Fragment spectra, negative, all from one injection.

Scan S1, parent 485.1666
peaks = {137.0242: (10000, "C7H5O3-"), 145.8359: 4351, 152.0111: (8267, "C7H4O4-•"), 453.5304: 5215}
-> Best ion formula, uncertain: C22H29O12-. Confidence 0.75.
Possible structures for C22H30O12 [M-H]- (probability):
- O=C(OC1CC(O)(CO)C2C(OC3OC(CO)C(O)C(O)C3O)OCCC12)c1ccc(O)cc1, p=28%
- O=C(OCC1OC(OC2C(O)C(CO)=C(CO)C2CCO)C(O)C(O)C1O)c1ccc(O)cc1, p=8%
- something else, p=64%

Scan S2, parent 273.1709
peaks = {59.0133: (5840, "C2H3O2-"), 69.9770: 2264, 71.0134: (551, "C3H3O2-"), 71.0496: (490, "C4H7O-"), 79.9569: 2073, 83.0502: (396, "C5H7O- (loss of C9H18O4)"), 90.1170: 452, 93.0341: (507, "C6H5O- (loss of C8H20O4)"), 97.0662: (465, "C6H9O- (loss of C8H16O4)"), 99.0813: (558, "C6H11O- (loss of C8H14O4)"), 111.0816: (757, "C7H11O- (loss of C7H14O4)"), 113.0606: (578, "C6H9O2- (loss of C8H16O3)"), 115.0397: (5557, "C5H7O3- (loss of C9H18O2)"), 122.0365: 617, 129.0920: (747, "C7H13O2- (loss of C7H12O3)"), 133.0292: (2209, "C8H5O2- (loss of C6H20O3)"), 134.0368: (1013, "C8H6O2-•"), 135.0448: (2068, "C8H7O2- (loss of C6H18O3)"), 139.0397: (1700, "C7H7O3- (loss of C7H18O2)"), 139.1128: (3047, "C9H15O- (loss of C5H10O4)"), 140.0980: 419, 149.0242: 1782, 149.0608: (1796, "C9H9O2- (loss of C5H16O3)"), 155.0711: (428, "C8H11O3- (loss of C6H14O2)"), 179.2272: 392, 193.0505: 7266, 193.0869: (5811, "C11H13O3- (loss of C3H12O2)"), 273.1703: (10000, "C14H25O5- (precursor)")}
-> Likely formula C14H26O5 ([M-H]-, ion C14H25O5-). Confidence 0.77.

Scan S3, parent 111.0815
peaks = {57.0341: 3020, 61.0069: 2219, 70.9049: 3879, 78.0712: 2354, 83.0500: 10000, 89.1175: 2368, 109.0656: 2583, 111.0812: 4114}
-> Likely formula C7H12O ([M-H]-, ion C7H11O-).

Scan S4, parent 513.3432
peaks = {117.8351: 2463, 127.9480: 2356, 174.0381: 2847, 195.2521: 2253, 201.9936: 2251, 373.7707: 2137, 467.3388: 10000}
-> Best ion formula, uncertain: C28H49O8-.

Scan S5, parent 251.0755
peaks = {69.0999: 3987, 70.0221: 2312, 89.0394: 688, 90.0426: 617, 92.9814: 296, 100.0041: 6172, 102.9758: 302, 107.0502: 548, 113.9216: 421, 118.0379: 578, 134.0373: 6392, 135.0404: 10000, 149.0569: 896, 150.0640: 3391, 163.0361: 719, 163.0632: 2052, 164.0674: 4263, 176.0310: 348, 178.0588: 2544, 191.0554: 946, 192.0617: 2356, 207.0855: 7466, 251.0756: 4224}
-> Mass differences fit CO2 to 207.0855. Small ions: 107.0502 C7H7O-, 100.0041 C3H2NO3-, 89.0394 C7H5-. Formula: undetermined. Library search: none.

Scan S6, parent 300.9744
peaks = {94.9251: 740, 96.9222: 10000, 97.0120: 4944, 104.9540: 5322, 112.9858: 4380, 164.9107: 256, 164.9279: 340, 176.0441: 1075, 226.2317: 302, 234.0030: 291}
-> Likely inorganic or metal-containing ion. Confidence 0.80.

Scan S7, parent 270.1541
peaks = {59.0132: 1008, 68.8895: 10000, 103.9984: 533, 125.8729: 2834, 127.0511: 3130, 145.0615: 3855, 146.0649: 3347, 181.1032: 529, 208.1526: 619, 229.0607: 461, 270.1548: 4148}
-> Small ions: 145.0615 C5H9N2O3-. Formula: undetermined. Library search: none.

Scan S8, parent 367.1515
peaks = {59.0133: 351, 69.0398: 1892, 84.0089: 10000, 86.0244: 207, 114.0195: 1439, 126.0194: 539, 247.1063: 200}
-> Candidate ion formulas, none certain: C17H23N2O7-, score 0.73. Top candidate: [M-H]- of C17H24N2O7. Assuming C17H23N2O7-: fragment formulas: 126.0194 C5H4NO3-, 114.0195 C4H4NO3-, 84.0089 C3H2NO2-. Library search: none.

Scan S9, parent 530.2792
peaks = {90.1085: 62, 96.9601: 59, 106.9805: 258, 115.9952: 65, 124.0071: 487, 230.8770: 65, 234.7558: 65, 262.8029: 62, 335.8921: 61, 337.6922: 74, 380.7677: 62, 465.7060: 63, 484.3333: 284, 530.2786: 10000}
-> Likely formula C26H45NO8S ([M-H]-, ion C26H44NO8S-).

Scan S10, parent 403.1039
peaks = {72.9928: (4185, "C2HO3-"), 148.0168: 623, 161.0236: (1754, "C9H5O3-"), 162.0319: (1027, "C9H6O3-•"), 163.0393: (1004, "C9H7O3-"), 177.0552: (864, "C10H9O3-"), 189.0182: 3914, 326.0787: (2656, "C18H14O6-•"), 341.1036: (10000, "C19H17O6- (loss of CH2O3)")}
-> Best ion formula, uncertain: C20H19O9-. Confidence 0.74.

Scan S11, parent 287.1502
peaks = {57.0341: 70, 59.0134: (1199, "C2H3O2-"), 71.0135: (1166, "C3H3O2-"), 71.0499: 93, 73.0290: (864, "C3H5O2-"), 79.0495: 69, 83.0499: (575, "C5H7O-"), 85.0291: (96, "C4H5O2-"), 97.0290: 70, 99.0448: (307, "C5H7O2- (loss of C9H16O4)"), 101.0607: (174, "C5H9O2- (loss of C9H14O4)"), 115.0399: (524, "C5H7O3- (loss of C9H16O3)"), 122.9735: 78, 123.0817: (395, "C8H11O- (loss of C6H12O5)"), 130.0467: 63, 132.9950: 68, 141.0917: (2024, "C8H13O2- (loss of C6H10O4)"), 145.0507: (1166, "C6H9O4- (loss of C8H14O2)"), 207.0660: (166, "C11H11O4- (loss of C3H12O2)"), 207.1392: (797, "C13H19O2- (loss of CH4O4)"), 225.1497: (773, "C13H21O3- (loss of CH2O3)"), 251.1293: (303, "C14H19O4- (loss of 2 H2O)"), 260.9700: 65, 269.1390: (2350, "C14H21O5- (loss of H2O)"), 287.1501: (10000, "C14H23O6- (precursor)")}
-> Probably FA 14:2;O4, C14H24O6, as [M-H]-. Confidence 0.80.

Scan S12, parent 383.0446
peaks = {69.9508: 647, 69.9770: 1149, 79.9571: 966, 80.9651: (448, "HO3S-"), 97.0295: (1017, "C5H5O2-"), 137.0244: (9404, "C7H5O3-"), 139.0400: 276, 165.0199: (770, "C8H5O4-"), 204.0437: 202, 216.9810: (1948, "C7H5O6S- (loss of C9H10O3)"), 217.0869: 190, 219.0659: 228, 220.0743: 483, 235.0967: 229, 244.0739: 869, 259.0984: 401, 270.0536: 536, 285.0775: (1250, "C16H13O5- (loss of H2O4S)"), 303.0883: 6377, 383.0449: (10000, "C16H15O9S- (precursor)")}
-> Tentatively 3'-Methylepicatechin-4'-sulfate, COc1cc(C2Oc3cc(O)cc(O)c3CC2O)ccc1OS(=O)(=O)O or a related isomer (C16H16O9S, [M-H]-). Class: Flavonoids. Confidence 0.50.

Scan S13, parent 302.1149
peaks = {84.0452: 284, 109.0405: (624, "C5H5N2O- (loss of C10H11NO3)"), 127.0513: (2698, "C5H7N2O2- (loss of C10H9NO2)"), 128.0350: (675, "C5H6NO3- (loss of C10H10N2O)"), 145.0618: (10000, "C5H9N2O3- (loss of C10H7NO)"), 156.0454: (753, "C10H6NO- (loss of C5H10N2O3)"), 256.0505: 379, 302.1137: (1287, "C15H16N3O4- (precursor)")}
-> Tentatively NC(=O)CCC(NC(=O)Cc1cc2ccccc2[nH]1)C(=O)O (C15H17N3O4, [M-H]-). Class: Carboxylic acids and derivatives. Confidence 0.52.
Possible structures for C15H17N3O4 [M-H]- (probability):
- NC(=O)CCC(NC(=O)Cc1cc2ccccc2[nH]1)C(=O)O, p=52%
- indol-3-ylacetylglutamine, NC(=O)CCC(NC(=O)Cc1c[nH]c2ccccc12)C(=O)O, p=14%
- something else, p=34%

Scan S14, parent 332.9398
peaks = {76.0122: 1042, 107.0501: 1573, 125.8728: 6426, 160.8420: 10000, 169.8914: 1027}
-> Likely inorganic or metal-containing ion. Confidence 0.65.

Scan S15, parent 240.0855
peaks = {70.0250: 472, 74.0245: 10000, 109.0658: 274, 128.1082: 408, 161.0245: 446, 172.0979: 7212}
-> Small ions: 172.0979 C8H14NO3-, 74.0245 C2H4NO2-. Often a marker: 74.0245 (glycinate); isomers are possible. Formula: undetermined. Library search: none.

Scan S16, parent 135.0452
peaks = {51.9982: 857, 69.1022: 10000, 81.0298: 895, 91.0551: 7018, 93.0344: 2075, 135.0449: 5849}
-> Likely formula C8H8O2 ([M-H]-, ion C8H7O2-).

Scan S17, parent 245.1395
peaks = {59.0133: (4919, "C2H3O2- (loss of C10H18O3)"), 61.9880: 635, 65.9607: 484, 68.9282: 10000, 74.0243: 2123, 78.1081: 489, 83.0499: (1914, "C5H7O- (loss of C7H14O4)"), 85.0293: (1193, "C4H5O2- (loss of C8H16O3)"), 139.1136: (661, "C9H15O- (loss of C3H6O4)"), 165.0557: (8096, "C9H9O3- (loss of C3H12O2)"), 165.1284: (2157, "C11H17O- (loss of CH4O4)"), 183.9113: 581, 185.1189: (855, "C10H17O3- (loss of C2H4O2)"), 209.1176: (3796, "C12H17O3- (loss of 2 H2O)"), 227.1295: (3691, "C12H19O4- (loss of H2O)"), 245.1395: (9907, "C12H21O5- (precursor)")}
-> Likely formula C12H22O5 ([M-H]-, ion C12H21O5-). Confidence 0.89.

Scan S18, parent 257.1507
peaks = {59.0133: (2499, "C2H3O2- acetate or sugar cross-ring ion"), 69.9780: 618, 83.0613: 212, 101.0720: (825, "C4H9N2O- (loss of C8H12O3)"), 109.0404: (719, "C5H5N2O- (loss of C7H16O3)"), 127.0514: (7993, "C5H7N2O2- (loss of C7H14O2)"), 128.0348: (1395, "C5H6NO3- (piece *C(CCC(N)=O)C(=O)O)"), 128.1080: (5195, "C7H14NO- (piece *NC(=O)CCCCCC)"), 145.0617: (10000, "C5H9N2O3- (piece *NC(CCC(N)=O)C(=O)O)"), 177.0557: 4319, 195.1503: (4607, "C11H19N2O- (loss of CH2O3)"), 210.9491: 445, 213.1604: (512, "C11H21N2O2- (loss of CO2)"), 219.8457: 4321, 221.8424: 7031, 239.1399: (1250, "C12H19N2O3- (loss of H2O)"), 257.1514: (8413, "C12H21N2O4- (precursor)")}
-> [M-H]- of C12H22N2O4, probably Gln-C7:0, CCCCCCC(=O)NC(CCC(N)=O)C(=O)O. Class: Carboxylic acids and derivatives. Confidence 0.71.
Possible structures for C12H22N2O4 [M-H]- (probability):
- Gln-C7:0, CCCCCCC(=O)NC(CCC(N)=O)C(=O)O, p=71%
- 4-methylhexanoylglutamine, CCC(C)CCC(=O)NC(CCC(N)=O)C(=O)O, p=5%
- something else, p=24%

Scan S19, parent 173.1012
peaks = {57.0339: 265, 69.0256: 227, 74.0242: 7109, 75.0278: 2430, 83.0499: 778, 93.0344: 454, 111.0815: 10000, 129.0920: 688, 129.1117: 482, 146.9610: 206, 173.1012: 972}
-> Small ions: 111.0815 C7H11O-, 83.0499 C5H7O-. Formula: undetermined. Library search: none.

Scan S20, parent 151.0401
peaks = {50.4506: 602, 65.8652: 526, 69.8051: 3250, 107.0502: (10000, "C7H7O- (loss of CO2)"), 135.9841: 476, 136.0164: 811}
-> Likely formula C8H8O3 ([M-H]-, ion C8H7O3-). Confidence 0.98.
Possible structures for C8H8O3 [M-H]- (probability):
- P-Anisic acid, COc1ccc(C(=O)O)cc1, p=5%
- Mandelic acid, O=C(O)C(O)c1ccccc1, p=4%
- 6-Methylsalicylic acid, Cc1cccc(O)c1C(=O)O, p=3%
- something else, p=88%
